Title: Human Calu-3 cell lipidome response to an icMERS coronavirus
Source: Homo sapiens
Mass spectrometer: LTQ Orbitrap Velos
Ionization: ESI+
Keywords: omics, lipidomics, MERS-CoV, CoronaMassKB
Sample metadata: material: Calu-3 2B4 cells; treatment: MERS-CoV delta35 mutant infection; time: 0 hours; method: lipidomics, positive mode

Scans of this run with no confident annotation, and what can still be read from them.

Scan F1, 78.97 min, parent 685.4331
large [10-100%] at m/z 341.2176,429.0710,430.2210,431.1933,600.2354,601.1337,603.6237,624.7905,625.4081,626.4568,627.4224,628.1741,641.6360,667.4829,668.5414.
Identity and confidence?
The ion is C42H63NaO4P+. This ion alone may not settle the call.

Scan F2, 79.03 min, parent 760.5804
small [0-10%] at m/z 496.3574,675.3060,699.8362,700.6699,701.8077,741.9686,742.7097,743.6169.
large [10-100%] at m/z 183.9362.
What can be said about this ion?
Best ion formula, uncertain: C42H83NO8P+. A better scan would help confirm this. Some main peaks are unassigned, so the spectrum may be mixed.

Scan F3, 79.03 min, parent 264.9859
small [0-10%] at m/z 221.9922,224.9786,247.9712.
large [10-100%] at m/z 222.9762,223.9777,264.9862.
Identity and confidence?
Mass differences fit C2H2O to 222.9762. Ranked ion formulas (unconfirmed): C4H11O9P2+ (36% of fragment height). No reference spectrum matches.
